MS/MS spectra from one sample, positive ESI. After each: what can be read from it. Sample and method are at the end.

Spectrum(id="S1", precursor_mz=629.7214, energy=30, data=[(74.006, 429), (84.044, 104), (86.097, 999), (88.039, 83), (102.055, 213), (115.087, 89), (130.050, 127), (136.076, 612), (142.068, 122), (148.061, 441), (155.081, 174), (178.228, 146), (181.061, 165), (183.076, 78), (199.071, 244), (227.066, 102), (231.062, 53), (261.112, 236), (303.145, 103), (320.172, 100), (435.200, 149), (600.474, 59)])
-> Low-mass fragments fit 155.081 C7H11N2O2+, 148.061 C5H10NO4+, 136.076 C8H10NO+, 130.050 C5H8NO3+, 115.087 C5H11N2O+, 102.055 C4H8NO2+, 88.039 C3H6NO2+, 86.097 C5H12N+, 84.044 C4H6NO+. Possible markers: 136.076 (tyrosine immonium), 86.097 (leucine or isoleucine immonium). No confident formula. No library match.

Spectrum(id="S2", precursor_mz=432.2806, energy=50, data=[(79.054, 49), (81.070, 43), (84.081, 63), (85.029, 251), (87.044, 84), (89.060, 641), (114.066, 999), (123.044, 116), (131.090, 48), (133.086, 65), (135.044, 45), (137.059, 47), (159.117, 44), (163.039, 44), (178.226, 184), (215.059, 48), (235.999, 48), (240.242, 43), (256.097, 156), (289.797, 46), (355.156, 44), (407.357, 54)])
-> Ion formula probably C18H42NO10+.

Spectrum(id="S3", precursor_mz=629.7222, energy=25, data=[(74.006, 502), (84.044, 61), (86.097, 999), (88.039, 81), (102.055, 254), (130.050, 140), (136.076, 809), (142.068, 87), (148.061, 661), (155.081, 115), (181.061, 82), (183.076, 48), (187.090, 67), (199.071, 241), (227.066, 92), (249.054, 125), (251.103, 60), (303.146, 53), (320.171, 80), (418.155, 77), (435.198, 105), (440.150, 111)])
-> Low-mass fragments fit 155.081 C7H11N2O2+, 148.061 C5H10NO4+, 136.076 C8H10NO+, 130.050 C5H8NO3+, 102.055 C4H8NO2+, 88.039 C3H6NO2+, 86.097 C5H12N+, 84.044 C4H6NO+. Possible markers: 136.076 (tyrosine immonium), 86.097 (leucine or isoleucine immonium). No confident formula. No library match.

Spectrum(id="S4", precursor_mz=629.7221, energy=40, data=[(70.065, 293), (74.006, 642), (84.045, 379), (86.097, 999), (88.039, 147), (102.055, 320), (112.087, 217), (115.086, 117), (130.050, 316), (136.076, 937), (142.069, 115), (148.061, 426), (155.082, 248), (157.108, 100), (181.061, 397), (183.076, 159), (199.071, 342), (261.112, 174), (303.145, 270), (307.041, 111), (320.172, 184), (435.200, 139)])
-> Low-mass fragments fit 157.108 C6H13N4O+, 155.082 C7H11N2O2+, 148.061 C5H10NO4+, 136.076 C8H10NO+, 130.050 C5H8NO3+, 115.086 C5H11N2O+, 112.087 C5H10N3+, 102.055 C4H8NO2+, 88.039 C3H6NO2+, 86.097 C5H12N+, 84.045 C4H6NO+, 70.065 C4H8N+. Possible markers: 136.076 (tyrosine immonium), 86.097 (leucine or isoleucine immonium), 84.045 (glutamate or glutamine fragment). No confident formula. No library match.

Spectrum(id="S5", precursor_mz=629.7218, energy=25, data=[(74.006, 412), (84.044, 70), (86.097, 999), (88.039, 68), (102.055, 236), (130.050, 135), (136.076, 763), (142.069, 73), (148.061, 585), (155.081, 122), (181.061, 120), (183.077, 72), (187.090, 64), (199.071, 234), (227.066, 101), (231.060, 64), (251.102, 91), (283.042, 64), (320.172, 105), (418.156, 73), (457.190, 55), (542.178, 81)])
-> Low-mass fragments fit 148.061 C5H10NO4+, 136.076 C8H10NO+, 130.050 C5H8NO3+, 102.055 C4H8NO2+, 88.039 C3H6NO2+, 86.097 C5H12N+, 84.044 C4H6NO+. Possible markers: 136.076 (tyrosine immonium), 86.097 (leucine or isoleucine immonium). No confident formula. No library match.

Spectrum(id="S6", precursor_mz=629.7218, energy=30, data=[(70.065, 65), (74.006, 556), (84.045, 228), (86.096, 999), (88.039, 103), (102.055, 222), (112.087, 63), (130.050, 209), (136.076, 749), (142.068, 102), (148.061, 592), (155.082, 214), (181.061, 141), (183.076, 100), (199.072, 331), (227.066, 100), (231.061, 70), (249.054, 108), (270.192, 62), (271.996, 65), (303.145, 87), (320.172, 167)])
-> Low-mass fragments fit 155.082 C7H11N2O2+, 148.061 C5H10NO4+, 136.076 C8H10NO+, 130.050 C5H8NO3+, 112.087 C5H10N3+, 102.055 C4H8NO2+, 88.039 C3H6NO2+, 86.096 C5H12N+, 84.045 C4H6NO+, 70.065 C4H8N+. Possible markers: 136.076 (tyrosine immonium), 86.096 (leucine or isoleucine immonium), 84.045 (glutamate or glutamine fragment). No confident formula. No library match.

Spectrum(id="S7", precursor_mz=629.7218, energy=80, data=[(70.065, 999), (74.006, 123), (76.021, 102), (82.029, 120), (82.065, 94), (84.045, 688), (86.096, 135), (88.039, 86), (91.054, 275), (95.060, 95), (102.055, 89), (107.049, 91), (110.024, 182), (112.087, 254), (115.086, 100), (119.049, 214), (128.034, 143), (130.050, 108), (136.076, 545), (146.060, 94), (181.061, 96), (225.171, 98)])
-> Low-mass fragments fit 146.060 C9H8NO+, 136.076 C8H10NO+, 130.050 C5H8NO3+, 128.034 C5H6NO3+, 115.086 C5H11N2O+, 112.087 C5H10N3+, 110.024 C5H4NO2+, 107.049 C7H7O+, 102.055 C4H8NO2+, 95.060 C5H7N2+, 91.054 C7H7+, 88.039 C3H6NO2+, 86.096 C5H12N+, 84.045 C4H6NO+, 82.065 C5H8N+, 82.029 C4H4NO+, 70.065 C4H8N+. Possible markers: 136.076 (tyrosine immonium), 91.054 (benzyl or tropylium), 84.045 (glutamate or glutamine fragment). No confident formula. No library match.

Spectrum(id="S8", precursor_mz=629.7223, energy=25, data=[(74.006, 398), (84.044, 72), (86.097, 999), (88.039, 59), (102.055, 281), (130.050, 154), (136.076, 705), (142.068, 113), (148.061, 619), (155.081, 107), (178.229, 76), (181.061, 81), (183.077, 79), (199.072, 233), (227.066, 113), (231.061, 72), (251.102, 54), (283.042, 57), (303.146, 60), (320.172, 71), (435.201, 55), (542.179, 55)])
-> Low-mass fragments fit 155.081 C7H11N2O2+, 148.061 C5H10NO4+, 136.076 C8H10NO+, 130.050 C5H8NO3+, 102.055 C4H8NO2+, 88.039 C3H6NO2+, 86.097 C5H12N+, 84.044 C4H6NO+. Possible markers: 136.076 (tyrosine immonium), 86.097 (leucine or isoleucine immonium). No confident formula. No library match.

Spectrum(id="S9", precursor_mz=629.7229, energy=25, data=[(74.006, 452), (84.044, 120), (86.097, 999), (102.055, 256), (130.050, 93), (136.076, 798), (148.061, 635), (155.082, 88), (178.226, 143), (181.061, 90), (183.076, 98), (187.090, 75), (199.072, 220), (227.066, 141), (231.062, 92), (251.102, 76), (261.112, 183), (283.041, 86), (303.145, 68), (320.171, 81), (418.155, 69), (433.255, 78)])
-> Low-mass fragments fit 155.082 C7H11N2O2+, 148.061 C5H10NO4+, 136.076 C8H10NO+, 130.050 C5H8NO3+, 102.055 C4H8NO2+, 86.097 C5H12N+, 84.044 C4H6NO+. Possible markers: 136.076 (tyrosine immonium), 86.097 (leucine or isoleucine immonium). No confident formula. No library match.

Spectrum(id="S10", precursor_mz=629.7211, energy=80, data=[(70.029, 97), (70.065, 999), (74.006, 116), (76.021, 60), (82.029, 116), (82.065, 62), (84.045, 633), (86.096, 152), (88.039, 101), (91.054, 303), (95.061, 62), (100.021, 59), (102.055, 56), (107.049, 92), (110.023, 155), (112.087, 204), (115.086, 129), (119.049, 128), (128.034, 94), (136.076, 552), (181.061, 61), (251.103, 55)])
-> Low-mass fragments fit 136.076 C8H10NO+, 128.034 C5H6NO3+, 119.049 C8H7O+, 115.086 C5H11N2O+, 110.023 C5H4NO2+, 107.049 C7H7O+, 102.055 C4H8NO2+, 95.061 C5H7N2+, 91.054 C7H7+, 88.039 C3H6NO2+, 86.096 C5H12N+, 84.045 C4H6NO+, 82.065 C5H8N+, 82.029 C4H4NO+, 70.065 C4H8N+, 70.029 C3H4NO+. Possible markers: 136.076 (tyrosine immonium), 91.054 (benzyl or tropylium), 86.096 (leucine or isoleucine immonium). No confident formula. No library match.

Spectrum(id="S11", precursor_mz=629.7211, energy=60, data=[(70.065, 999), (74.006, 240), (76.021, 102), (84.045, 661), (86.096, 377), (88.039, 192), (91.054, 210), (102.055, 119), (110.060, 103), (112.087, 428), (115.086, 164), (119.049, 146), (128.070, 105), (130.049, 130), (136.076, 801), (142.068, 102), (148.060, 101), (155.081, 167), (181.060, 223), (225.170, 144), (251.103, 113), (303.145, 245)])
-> Low-mass fragments fit 155.081 C7H11N2O2+, 136.076 C8H10NO+, 128.070 C6H10NO2+, 119.049 C8H7O+, 115.086 C5H11N2O+, 112.087 C5H10N3+, 110.060 C6H8NO+, 102.055 C4H8NO2+, 91.054 C7H7+, 88.039 C3H6NO2+, 86.096 C5H12N+, 84.045 C4H6NO+, 70.065 C4H8N+. Possible markers: 136.076 (tyrosine immonium), 91.054 (benzyl or tropylium), 86.096 (leucine or isoleucine immonium). No confident formula. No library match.

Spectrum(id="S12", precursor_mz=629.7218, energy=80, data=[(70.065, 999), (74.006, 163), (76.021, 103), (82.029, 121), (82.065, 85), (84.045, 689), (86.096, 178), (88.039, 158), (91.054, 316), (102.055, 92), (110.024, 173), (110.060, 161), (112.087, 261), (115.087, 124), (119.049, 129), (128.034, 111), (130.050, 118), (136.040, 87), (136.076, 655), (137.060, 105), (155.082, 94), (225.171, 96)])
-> Low-mass fragments fit 155.082 C7H11N2O2+, 136.076 C8H10NO+, 130.050 C5H8NO3+, 128.034 C5H6NO3+, 119.049 C8H7O+, 115.087 C5H11N2O+, 112.087 C5H10N3+, 110.060 C6H8NO+, 110.024 C5H4NO2+, 102.055 C4H8NO2+, 91.054 C7H7+, 88.039 C3H6NO2+, 86.096 C5H12N+, 84.045 C4H6NO+, 82.065 C5H8N+, 82.029 C4H4NO+, 70.065 C4H8N+. Possible markers: 136.076 (tyrosine immonium), 91.054 (benzyl or tropylium), 86.096 (leucine or isoleucine immonium). No confident formula. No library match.

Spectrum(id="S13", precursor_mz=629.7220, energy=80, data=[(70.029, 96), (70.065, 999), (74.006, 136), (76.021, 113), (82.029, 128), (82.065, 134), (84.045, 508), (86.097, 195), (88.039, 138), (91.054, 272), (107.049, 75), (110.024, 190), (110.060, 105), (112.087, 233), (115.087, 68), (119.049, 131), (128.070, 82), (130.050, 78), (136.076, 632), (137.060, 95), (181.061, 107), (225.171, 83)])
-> Low-mass fragments fit 136.076 C8H10NO+, 130.050 C5H8NO3+, 128.070 C6H10NO2+, 119.049 C8H7O+, 115.087 C5H11N2O+, 112.087 C5H10N3+, 110.060 C6H8NO+, 110.024 C5H4NO2+, 107.049 C7H7O+, 91.054 C7H7+, 88.039 C3H6NO2+, 86.097 C5H12N+, 84.045 C4H6NO+, 82.065 C5H8N+, 82.029 C4H4NO+, 70.065 C4H8N+, 70.029 C3H4NO+. Possible markers: 136.076 (tyrosine immonium), 91.054 (benzyl or tropylium), 86.097 (leucine or isoleucine immonium). No confident formula. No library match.

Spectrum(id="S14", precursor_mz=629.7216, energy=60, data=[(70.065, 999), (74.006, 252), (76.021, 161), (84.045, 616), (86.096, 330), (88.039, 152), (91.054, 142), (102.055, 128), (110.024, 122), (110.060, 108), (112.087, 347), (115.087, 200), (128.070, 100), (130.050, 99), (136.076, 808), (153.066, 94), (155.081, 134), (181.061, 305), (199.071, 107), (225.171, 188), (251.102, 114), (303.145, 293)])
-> Low-mass fragments fit 155.081 C7H11N2O2+, 153.066 C7H9N2O2+, 136.076 C8H10NO+, 130.050 C5H8NO3+, 128.070 C6H10NO2+, 115.087 C5H11N2O+, 112.087 C5H10N3+, 110.060 C6H8NO+, 110.024 C5H4NO2+, 102.055 C4H8NO2+, 91.054 C7H7+, 88.039 C3H6NO2+, 86.096 C5H12N+, 84.045 C4H6NO+, 70.065 C4H8N+. Possible markers: 136.076 (tyrosine immonium), 86.096 (leucine or isoleucine immonium), 84.045 (glutamate or glutamine fragment). No confident formula. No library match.

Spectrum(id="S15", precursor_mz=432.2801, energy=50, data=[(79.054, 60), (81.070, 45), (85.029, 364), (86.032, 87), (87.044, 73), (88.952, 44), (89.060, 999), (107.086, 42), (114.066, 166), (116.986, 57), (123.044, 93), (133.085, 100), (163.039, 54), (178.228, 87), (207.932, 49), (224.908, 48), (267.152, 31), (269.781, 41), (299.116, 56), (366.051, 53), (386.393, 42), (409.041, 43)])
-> Ion formula probably C18H42NO10+. A better scan would help confirm this.
Assigned peaks: 163.039: C9H7O3+; 133.085: C6H13O3+; 123.044: C7H7O2+; 107.086: C8H11+; 89.060: C4H9O2+; 87.044: C4H7O2+; 85.029: C4H5O2+; 81.070: C6H9+; 79.054: C6H7+

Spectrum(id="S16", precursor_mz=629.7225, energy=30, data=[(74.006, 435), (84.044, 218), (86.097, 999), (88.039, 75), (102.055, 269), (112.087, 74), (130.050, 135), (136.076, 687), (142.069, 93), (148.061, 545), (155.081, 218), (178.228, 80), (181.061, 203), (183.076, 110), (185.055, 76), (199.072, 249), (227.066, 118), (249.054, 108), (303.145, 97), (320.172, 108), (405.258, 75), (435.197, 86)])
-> Low-mass fragments fit 155.081 C7H11N2O2+, 148.061 C5H10NO4+, 136.076 C8H10NO+, 130.050 C5H8NO3+, 112.087 C5H10N3+, 102.055 C4H8NO2+, 88.039 C3H6NO2+, 86.097 C5H12N+, 84.044 C4H6NO+. Possible markers: 136.076 (tyrosine immonium), 86.097 (leucine or isoleucine immonium), 84.044 (glutamate or glutamine fragment). No confident formula. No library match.

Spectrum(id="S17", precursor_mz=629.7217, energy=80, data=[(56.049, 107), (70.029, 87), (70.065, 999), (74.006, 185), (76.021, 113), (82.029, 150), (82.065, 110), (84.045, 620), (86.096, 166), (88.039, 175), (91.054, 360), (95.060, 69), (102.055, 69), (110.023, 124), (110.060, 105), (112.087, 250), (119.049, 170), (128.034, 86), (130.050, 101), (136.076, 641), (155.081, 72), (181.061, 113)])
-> Low-mass fragments fit 155.081 C7H11N2O2+, 136.076 C8H10NO+, 130.050 C5H8NO3+, 128.034 C5H6NO3+, 119.049 C8H7O+, 112.087 C5H10N3+, 110.060 C6H8NO+, 110.023 C5H4NO2+, 102.055 C4H8NO2+, 95.060 C5H7N2+, 91.054 C7H7+, 88.039 C3H6NO2+, 86.096 C5H12N+, 84.045 C4H6NO+, 82.065 C5H8N+, 82.029 C4H4NO+, 70.065 C4H8N+, 70.029 C3H4NO+, 56.049 C3H6N+. Possible markers: 136.076 (tyrosine immonium), 91.054 (benzyl or tropylium), 86.096 (leucine or isoleucine immonium). No confident formula. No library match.

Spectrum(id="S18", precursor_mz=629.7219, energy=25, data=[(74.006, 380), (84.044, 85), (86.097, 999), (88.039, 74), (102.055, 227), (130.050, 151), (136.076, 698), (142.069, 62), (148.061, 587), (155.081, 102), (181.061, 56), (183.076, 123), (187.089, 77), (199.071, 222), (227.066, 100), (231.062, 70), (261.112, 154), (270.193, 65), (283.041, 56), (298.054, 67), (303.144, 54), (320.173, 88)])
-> Low-mass fragments fit 155.081 C7H11N2O2+, 148.061 C5H10NO4+, 136.076 C8H10NO+, 130.050 C5H8NO3+, 102.055 C4H8NO2+, 88.039 C3H6NO2+, 86.097 C5H12N+, 84.044 C4H6NO+. Possible markers: 136.076 (tyrosine immonium), 86.097 (leucine or isoleucine immonium). No confident formula. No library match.

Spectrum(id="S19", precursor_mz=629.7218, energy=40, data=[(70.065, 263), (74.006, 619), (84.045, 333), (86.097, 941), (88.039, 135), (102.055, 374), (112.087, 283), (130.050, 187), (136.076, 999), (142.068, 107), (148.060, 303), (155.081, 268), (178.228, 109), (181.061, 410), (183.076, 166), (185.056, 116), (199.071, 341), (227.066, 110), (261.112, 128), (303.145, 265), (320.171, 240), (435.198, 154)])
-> Low-mass fragments fit 155.081 C7H11N2O2+, 148.060 C5H10NO4+, 136.076 C8H10NO+, 130.050 C5H8NO3+, 112.087 C5H10N3+, 102.055 C4H8NO2+, 88.039 C3H6NO2+, 86.097 C5H12N+, 84.045 C4H6NO+, 70.065 C4H8N+. Possible markers: 136.076 (tyrosine immonium), 86.097 (leucine or isoleucine immonium), 84.045 (glutamate or glutamine fragment). No confident formula. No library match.

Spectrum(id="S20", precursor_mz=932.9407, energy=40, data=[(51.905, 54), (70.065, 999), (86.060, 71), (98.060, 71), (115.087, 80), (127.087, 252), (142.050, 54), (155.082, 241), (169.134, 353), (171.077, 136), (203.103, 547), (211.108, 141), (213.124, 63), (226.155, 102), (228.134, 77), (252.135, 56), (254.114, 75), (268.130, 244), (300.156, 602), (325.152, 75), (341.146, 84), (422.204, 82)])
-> Low-mass fragments fit 171.077 C7H11N2O3+, 169.134 C9H17N2O+, 155.082 C7H11N2O2+, 127.087 C6H11N2O+, 115.087 C5H11N2O+, 98.060 C5H8NO+, 86.060 C4H8NO+, 70.065 C4H8N+. Possible markers: 70.065 (proline immonium). No confident formula. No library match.

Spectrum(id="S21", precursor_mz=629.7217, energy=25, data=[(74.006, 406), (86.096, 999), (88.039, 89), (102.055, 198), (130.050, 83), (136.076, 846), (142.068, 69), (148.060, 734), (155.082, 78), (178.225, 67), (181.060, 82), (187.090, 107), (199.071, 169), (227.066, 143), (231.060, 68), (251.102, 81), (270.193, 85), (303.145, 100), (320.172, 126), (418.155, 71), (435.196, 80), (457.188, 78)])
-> Low-mass fragments fit 155.082 C7H11N2O2+, 148.060 C5H10NO4+, 136.076 C8H10NO+, 130.050 C5H8NO3+, 102.055 C4H8NO2+, 88.039 C3H6NO2+, 86.096 C5H12N+. Possible markers: 136.076 (tyrosine immonium), 86.096 (leucine or isoleucine immonium). No confident formula. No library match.

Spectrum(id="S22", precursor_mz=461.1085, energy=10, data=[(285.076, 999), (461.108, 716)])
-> Ion formula probably C22H21O11+. A better scan would help confirm this.
Assigned peaks: 461.108: precursor; 285.076: C16H13O5+

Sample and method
Species named by the depositors: Homo sapiens
Project: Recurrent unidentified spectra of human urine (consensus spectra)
